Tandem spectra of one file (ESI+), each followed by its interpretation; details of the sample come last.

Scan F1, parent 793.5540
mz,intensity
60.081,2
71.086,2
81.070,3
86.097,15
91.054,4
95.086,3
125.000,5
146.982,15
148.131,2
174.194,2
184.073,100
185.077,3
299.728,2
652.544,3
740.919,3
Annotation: Best ion formula, uncertain: C45H79NO8P+. Elutes at 8.2 min.

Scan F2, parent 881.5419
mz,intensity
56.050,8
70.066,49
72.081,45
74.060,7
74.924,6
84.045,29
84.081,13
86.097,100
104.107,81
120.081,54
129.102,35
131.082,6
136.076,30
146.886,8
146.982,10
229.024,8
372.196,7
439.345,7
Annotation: By mass alone: 136.076 C8H10NO+, 129.102 C6H13N2O+, 120.081 C8H10N+, 104.107 C5H14NO+, 86.097 C5H12N+, 84.081 C5H10N+, 84.045 C4H6NO+, 74.060 C3H8NO+, 72.081 C4H10N+, 70.066 C4H8N+, 56.050 C3H6N+. Possible markers: 136.076 (tyrosine immonium), 120.081 (phenylalanine immonium), 104.107 (choline). Formula: undetermined. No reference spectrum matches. Elutes at 6.0 min.

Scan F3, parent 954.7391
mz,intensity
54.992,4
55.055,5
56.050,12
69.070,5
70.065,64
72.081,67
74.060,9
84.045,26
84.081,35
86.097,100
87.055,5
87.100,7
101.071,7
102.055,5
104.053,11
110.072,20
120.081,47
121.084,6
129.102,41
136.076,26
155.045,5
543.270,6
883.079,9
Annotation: By mass alone: 136.076 C8H10NO+, 129.102 C6H13N2O+, 120.081 C8H10N+, 102.055 C4H8NO2+, 101.071 C4H9N2O+, 87.055 C3H7N2O+, 86.097 C5H12N+, 84.081 C5H10N+, 84.045 C4H6NO+, 74.060 C3H8NO+, 72.081 C4H10N+, 70.065 C4H8N+, 69.070 C5H9+, 56.050 C3H6N+, 55.055 C4H7+. Possible markers: 136.076 (tyrosine immonium), 120.081 (phenylalanine immonium), 86.097 (leucine or isoleucine immonium). Formula: undetermined. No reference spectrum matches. Elutes at 5.8 min.
